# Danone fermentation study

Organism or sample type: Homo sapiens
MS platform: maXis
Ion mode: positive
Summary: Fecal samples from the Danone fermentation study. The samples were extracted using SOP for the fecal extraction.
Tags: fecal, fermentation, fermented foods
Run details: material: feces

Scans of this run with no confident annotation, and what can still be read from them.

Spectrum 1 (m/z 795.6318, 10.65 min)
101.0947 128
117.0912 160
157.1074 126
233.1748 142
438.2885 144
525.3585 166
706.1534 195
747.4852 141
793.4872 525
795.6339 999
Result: Fragments with one fitting formula: 117.0912 C6H13O2+. No formula scored well. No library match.

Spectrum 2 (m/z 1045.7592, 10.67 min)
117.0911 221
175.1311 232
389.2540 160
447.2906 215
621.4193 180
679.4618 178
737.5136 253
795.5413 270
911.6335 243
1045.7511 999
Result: Fragments with one fitting formula: 117.0911 C6H13O2+. No formula scored well. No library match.

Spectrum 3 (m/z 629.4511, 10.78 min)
135.1141 69
175.1469 90 C13H19+
233.0764 794 C8H13N2O6+
234.0862 79
267.1334 100 C13H19N2O4+
319.1595 69
397.3873 75
586.4056 88
627.3303 92
629.4515 999 C37H61N2O6+ precursor
Result: Ion formula probably C37H61N2O6+. A better scan would help confirm this. (p = 0.78)

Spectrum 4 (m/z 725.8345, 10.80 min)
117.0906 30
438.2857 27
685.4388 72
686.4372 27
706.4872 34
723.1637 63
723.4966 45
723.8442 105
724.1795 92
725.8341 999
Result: Fragments with one fitting formula: 117.0906 C6H13O2+. No formula scored well. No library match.

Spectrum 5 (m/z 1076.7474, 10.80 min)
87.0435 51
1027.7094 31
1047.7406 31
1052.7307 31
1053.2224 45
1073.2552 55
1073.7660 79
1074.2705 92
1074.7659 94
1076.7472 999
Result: Fragments with one fitting formula: 87.0435 C4H7O2+. No formula scored well. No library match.

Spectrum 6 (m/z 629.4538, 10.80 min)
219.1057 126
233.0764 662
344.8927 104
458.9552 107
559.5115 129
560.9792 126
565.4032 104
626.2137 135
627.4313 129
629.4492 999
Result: Ion formula probably C37H61N2O6+. A better scan would help confirm this.

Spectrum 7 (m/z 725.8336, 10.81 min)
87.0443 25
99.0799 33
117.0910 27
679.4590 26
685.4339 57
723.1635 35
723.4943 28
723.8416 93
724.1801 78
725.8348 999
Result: Fragments with one fitting formula: 117.0910 C6H13O2+, 87.0443 C4H7O2+. No formula scored well. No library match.

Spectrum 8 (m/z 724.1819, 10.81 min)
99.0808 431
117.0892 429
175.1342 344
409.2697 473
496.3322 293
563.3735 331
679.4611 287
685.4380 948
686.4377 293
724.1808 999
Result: Fragments with one fitting formula: 99.0808 C6H11O+. No formula scored well. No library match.

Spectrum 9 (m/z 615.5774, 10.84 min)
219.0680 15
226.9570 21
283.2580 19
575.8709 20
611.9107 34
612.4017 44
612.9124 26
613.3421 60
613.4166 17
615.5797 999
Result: Ion formula probably C38H76N2NaO2+. Another ion of the same compound would help confirm this.

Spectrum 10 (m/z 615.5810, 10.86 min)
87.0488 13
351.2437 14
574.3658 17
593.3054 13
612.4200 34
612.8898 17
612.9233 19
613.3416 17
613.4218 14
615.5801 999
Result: Ion formula probably C38H76N2NaO2+. Another ion of the same compound would help confirm this.

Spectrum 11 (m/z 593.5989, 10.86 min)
309.3287 104
310.3102 999 C20H40NO+
311.3168 200
327.3392 351
337.1001 49
590.3496 55
590.7488 103
591.3605 54
591.3947 122
593.5997 443 C38H77N2O2+ precursor
Result: [M+H]+ of C38H76N2O2; a weak lead is CCCCCCCCCCCCCCCCCC(=O)NCCNC(=O)CCCCCCCCCCCCCCCCC or something close to it. A better scan would help confirm this. (p = 0.62).
Chance of each structure for C38H76N2O2 [M+H]+: 62% CCCCCCCCCCCCCCCCCC(=O)NCCNC(=O)CCCCCCCCCCCCCCCCC; 7% CC(C)CCCCCCCCCCCCCCC(=O)NCCNC(=O)CCCCCCCCCCCCCCC(C)C; 31% none of these

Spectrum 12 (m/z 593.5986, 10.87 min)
309.3210 81
310.3099 999 C20H40NO+
311.2754 44
311.3089 93
327.2168 43
327.3365 111 C20H43N2O+
351.1327 49
590.4041 83
591.3859 78
593.6019 494 C38H77N2O2+ precursor
Result: [M+H]+ of C38H76N2O2; a weak lead is CCCCCCCCCCCCCCCCCC(=O)NCCNC(=O)CCCCCCCCCCCCCCCCC or something close to it. A better scan would help confirm this. (p = 0.66).
Chance of each structure for C38H76N2O2 [M+H]+: 66% CCCCCCCCCCCCCCCCCC(=O)NCCNC(=O)CCCCCCCCCCCCCCCCC; 6% CC(C)CCCCCCCCCCCCCCC(=O)NCCNC(=O)CCCCCCCCCCCCCCC(C)C; 28% none of these

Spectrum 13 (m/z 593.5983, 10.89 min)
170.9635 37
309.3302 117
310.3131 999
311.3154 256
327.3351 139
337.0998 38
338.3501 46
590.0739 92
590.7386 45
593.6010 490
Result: Ion formula probably C38H77N2O2+. A better scan would help confirm this.

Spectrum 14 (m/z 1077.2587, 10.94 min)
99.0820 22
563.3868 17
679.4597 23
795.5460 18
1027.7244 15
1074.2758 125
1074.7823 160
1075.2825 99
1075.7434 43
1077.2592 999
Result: No formula scored well. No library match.

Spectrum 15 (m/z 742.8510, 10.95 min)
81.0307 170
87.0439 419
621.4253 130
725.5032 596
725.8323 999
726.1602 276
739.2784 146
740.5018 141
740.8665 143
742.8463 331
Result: Fragments with one fitting formula: 87.0439 C4H7O2+. No formula scored well. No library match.
